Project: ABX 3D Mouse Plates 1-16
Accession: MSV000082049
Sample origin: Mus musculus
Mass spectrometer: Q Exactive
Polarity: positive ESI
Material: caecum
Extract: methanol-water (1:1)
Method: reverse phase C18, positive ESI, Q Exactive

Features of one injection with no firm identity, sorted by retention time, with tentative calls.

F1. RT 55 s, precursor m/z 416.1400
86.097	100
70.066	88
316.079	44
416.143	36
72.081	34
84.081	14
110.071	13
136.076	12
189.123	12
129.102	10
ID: Fragments with one fitting formula: 136.076 C8H10NO+, 129.102 C6H13N2O+, 110.071 C5H8N3+, 86.097 C5H12N+, 84.081 C5H10N+, 72.081 C4H10N+, 70.066 C4H8N+. Often a marker: 86.097 (leucine or isoleucine immonium), 70.066 (proline immonium); isomers are possible. No confident formula. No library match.

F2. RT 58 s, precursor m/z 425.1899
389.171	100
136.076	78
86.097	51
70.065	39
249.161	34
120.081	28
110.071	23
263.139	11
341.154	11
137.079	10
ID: Ranked ion formulas (unconfirmed): C19H26N6NaO4+ 0.55. Top candidate: [M+Na]+ of C19H26N6O4. If C19H26N6NaO4+: main product ions: 263.139 C14H19N2O3+, 136.076 C8H10NO+, 120.081 C8H10N+, 110.071 C5H8N3+, 86.097 C5H12N+, 70.065 C4H8N+. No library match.

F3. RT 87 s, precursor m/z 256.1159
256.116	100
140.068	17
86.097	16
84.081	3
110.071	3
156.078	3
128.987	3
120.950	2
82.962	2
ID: C10H19NNaO5+; most likely C10H19NO5 as [M+Na]+. No structure assigned.
Fragment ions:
- 256.116 C10H19NNaO5+ (precursor)
- 140.068 C5H11NNaO2+ loss of C5H8O3
- 86.097 C5H12N+ loss of C5H7NaO5
- 84.081 C5H10N+ loss of C5H9NaO5

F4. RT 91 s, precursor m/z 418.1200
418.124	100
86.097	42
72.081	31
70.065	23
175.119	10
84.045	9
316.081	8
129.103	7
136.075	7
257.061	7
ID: Fragments with one fitting formula: 86.097 C5H12N+, 84.045 C4H6NO+, 72.081 C4H10N+, 70.065 C4H8N+. Often a marker: 86.097 (leucine or isoleucine immonium), 84.045 (glutamate or glutamine fragment), 70.065 (proline immonium); isomers are possible. No confident formula. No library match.

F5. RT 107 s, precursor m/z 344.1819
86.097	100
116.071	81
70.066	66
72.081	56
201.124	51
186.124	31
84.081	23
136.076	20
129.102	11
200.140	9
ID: Tentatively Asp-Leu-Pro, CC(C)CC(NC(=O)C(N)CC(=O)O)C(=O)N1CCCC1C(=O)O or a related isomer (C15H25N3O6, [M+H]+).
Fragment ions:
- 201.124 C9H17N2O3+ loss of C6H9NO3
- 200.140 C9H18N3O2+ loss of C6H8O4
- 186.124 C8H16N3O2+ loss of C7H10O4
- 136.076 C8H10NO+
- 129.102 C6H13N2O+
- 116.071 C5H10NO2+
- 86.097 C5H12N+
- 84.081 C5H10N+
- 72.081 C4H10N+
- 70.066 C4H8N+
Candidates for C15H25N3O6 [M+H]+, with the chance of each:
- Asp-Ile-Pro, CCC(C)C(NC(=O)C(N)CC(=O)O)C(=O)N1CCCC1C(=O)O, p=0.06
- Asp-Leu-Pro, CC(C)CC(NC(=O)C(N)CC(=O)O)C(=O)N1CCCC1C(=O)O, p=0.04
- none of these, p=0.90

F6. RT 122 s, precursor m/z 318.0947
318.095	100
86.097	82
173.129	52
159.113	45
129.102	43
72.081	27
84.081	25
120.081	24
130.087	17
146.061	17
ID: Fragments with one fitting formula: 173.129 C8H17N2O2+, 159.113 C7H15N2O2+, 130.087 C6H12NO2+, 129.102 C6H13N2O+, 120.081 C8H10N+, 86.097 C5H12N+, 84.081 C5H10N+, 72.081 C4H10N+. Often a marker: 120.081 (phenylalanine immonium), 86.097 (leucine or isoleucine immonium), 84.081 (lysine or pipecolate immonium); isomers are possible. Ranked ion formulas (unconfirmed): C12H20N3O3S2+ 0.08. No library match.

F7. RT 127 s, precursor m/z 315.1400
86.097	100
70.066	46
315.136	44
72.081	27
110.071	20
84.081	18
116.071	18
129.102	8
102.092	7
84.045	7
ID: Fragments with one fitting formula: 116.071 C5H10NO2+, 110.071 C5H8N3+, 102.092 C5H12NO+, 86.097 C5H12N+, 84.081 C5H10N+, 84.045 C4H6NO+, 72.081 C4H10N+, 70.066 C4H8N+. Often a marker: 110.071 (histidine immonium), 86.097 (leucine or isoleucine immonium), 84.081 (lysine or pipecolate immonium); isomers are possible. No confident formula. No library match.

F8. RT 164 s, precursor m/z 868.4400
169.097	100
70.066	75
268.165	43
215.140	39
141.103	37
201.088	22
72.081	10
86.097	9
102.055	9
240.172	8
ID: Fragments with one fitting formula: 169.097 C8H13N2O2+, 141.103 C7H13N2O+, 102.055 C4H8NO2+, 86.097 C5H12N+, 72.081 C4H10N+, 70.066 C4H8N+. Often a marker: 70.066 (proline immonium); isomers are possible. No confident formula. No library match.

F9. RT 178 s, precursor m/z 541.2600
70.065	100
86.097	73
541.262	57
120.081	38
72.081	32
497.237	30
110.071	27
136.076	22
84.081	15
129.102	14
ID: Fragments with one fitting formula: 136.076 C8H10NO+, 129.102 C6H13N2O+, 120.081 C8H10N+, 110.071 C5H8N3+, 86.097 C5H12N+, 84.081 C5H10N+, 72.081 C4H10N+, 70.065 C4H8N+. Often a marker: 136.076 (tyrosine immonium), 120.081 (phenylalanine immonium), 110.071 (histidine immonium); isomers are possible. No confident formula. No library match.

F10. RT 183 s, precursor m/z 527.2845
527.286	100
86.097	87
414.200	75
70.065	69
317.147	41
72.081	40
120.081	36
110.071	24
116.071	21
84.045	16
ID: Tentatively CCC(C)C(NC(=O)C1CCCN1C(=O)C(NC(=O)C(N)Cc1ccc(O)cc1)C(C)CC)C(=O)O or a related isomer (C26H40N4O6, [M+Na]+). Another ion of the same compound would help confirm this.
Fragment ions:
- 527.286 C26H40N4NaO6+ (precursor)
- 414.200 C20H29N3NaO5+ loss of C6H11NO
- 120.081 C8H10N+
- 116.071 C5H10NO2+
- 110.071 C5H8N3+
- 86.097 C5H12N+
- 84.045 C4H6NO+
- 72.081 C4H10N+
- 70.065 C4H8N+

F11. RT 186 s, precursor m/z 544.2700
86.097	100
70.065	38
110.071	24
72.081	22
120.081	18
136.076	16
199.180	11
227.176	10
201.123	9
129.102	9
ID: Fragments with one fitting formula: 136.076 C8H10NO+, 129.102 C6H13N2O+, 120.081 C8H10N+, 110.071 C5H8N3+, 86.097 C5H12N+, 72.081 C4H10N+, 70.065 C4H8N+. Often a marker: 136.076 (tyrosine immonium), 120.081 (phenylalanine immonium), 110.071 (histidine immonium); isomers are possible. No confident formula. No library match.

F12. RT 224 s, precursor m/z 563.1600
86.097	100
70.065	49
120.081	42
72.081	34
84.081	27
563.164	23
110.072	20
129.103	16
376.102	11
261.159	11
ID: Fragments with one fitting formula: 129.103 C6H13N2O+, 120.081 C8H10N+, 110.072 C5H8N3+, 86.097 C5H12N+, 84.081 C5H10N+, 72.081 C4H10N+, 70.065 C4H8N+. Often a marker: 120.081 (phenylalanine immonium), 110.072 (histidine immonium), 86.097 (leucine or isoleucine immonium); isomers are possible. No confident formula. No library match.

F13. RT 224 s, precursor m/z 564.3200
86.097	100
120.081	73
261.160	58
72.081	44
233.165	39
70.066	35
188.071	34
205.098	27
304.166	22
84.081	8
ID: Fragments with one fitting formula: 120.081 C8H10N+, 86.097 C5H12N+, 84.081 C5H10N+, 72.081 C4H10N+, 70.066 C4H8N+. Often a marker: 120.081 (phenylalanine immonium), 86.097 (leucine or isoleucine immonium), 70.066 (proline immonium); isomers are possible. No confident formula. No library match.

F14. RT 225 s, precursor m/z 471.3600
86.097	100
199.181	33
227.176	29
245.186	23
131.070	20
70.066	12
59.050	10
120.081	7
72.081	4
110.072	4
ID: Fragments with one fitting formula: 131.070 C6H11O3+, 120.081 C8H10N+, 86.097 C5H12N+, 70.066 C4H8N+, 59.050 C3H7O+. Often a marker: 86.097 (leucine or isoleucine immonium); isomers are possible. Ranked ion formulas (unconfirmed): C26H51N2O3S+ 0.13. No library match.

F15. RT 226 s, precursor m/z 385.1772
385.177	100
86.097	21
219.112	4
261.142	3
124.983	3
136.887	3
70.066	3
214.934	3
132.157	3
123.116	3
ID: Fragments with one fitting formula: 123.116 C9H15+, 86.097 C5H12N+, 70.066 C4H8N+. Often a marker: 86.097 (leucine or isoleucine immonium); isomers are possible. No confident formula. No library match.
